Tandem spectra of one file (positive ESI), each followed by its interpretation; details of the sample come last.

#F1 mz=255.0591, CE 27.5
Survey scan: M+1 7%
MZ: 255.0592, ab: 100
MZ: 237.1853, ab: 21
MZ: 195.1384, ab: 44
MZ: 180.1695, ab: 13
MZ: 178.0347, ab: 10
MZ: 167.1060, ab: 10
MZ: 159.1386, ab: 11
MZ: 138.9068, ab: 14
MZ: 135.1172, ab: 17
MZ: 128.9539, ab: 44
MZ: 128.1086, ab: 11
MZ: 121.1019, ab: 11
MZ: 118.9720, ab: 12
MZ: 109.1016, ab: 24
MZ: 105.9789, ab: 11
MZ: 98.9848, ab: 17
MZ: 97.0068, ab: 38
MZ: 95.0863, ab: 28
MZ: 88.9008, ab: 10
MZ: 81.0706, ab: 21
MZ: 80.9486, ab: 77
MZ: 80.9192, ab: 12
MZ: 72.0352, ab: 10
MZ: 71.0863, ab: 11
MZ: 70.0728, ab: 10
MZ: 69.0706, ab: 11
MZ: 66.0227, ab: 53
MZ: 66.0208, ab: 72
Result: No confident formula. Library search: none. Observed at 205 s.

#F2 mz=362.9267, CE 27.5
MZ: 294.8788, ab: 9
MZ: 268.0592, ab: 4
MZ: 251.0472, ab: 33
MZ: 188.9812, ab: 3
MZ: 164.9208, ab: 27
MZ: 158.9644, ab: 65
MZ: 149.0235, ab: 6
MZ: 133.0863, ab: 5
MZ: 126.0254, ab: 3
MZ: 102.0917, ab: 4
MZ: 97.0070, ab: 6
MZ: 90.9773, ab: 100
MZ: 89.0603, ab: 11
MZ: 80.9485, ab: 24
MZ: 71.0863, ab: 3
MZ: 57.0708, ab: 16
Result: Probably not a sample metabolite as such: salt cluster ion, C5H5O10Na6+. The spectrum may be mixed. Observed at 205 s.

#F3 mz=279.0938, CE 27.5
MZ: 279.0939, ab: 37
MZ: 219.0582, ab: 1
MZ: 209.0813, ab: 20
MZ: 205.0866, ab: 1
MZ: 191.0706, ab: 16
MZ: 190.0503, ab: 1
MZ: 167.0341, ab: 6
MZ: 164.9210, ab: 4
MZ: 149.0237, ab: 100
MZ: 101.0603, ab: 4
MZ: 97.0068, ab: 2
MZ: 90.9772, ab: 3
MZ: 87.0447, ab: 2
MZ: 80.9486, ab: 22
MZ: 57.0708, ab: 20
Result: Ion formula probably C18H16OP+. Much of the strong signal is not assigned to this ion. The spectrum may be mixed. Observed at 205 s.

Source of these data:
MS platform: Thermo Q Exactive Orbitrap
Run details: run type: blank; method: hexane phase; reversed phase C18; positive mode
Title: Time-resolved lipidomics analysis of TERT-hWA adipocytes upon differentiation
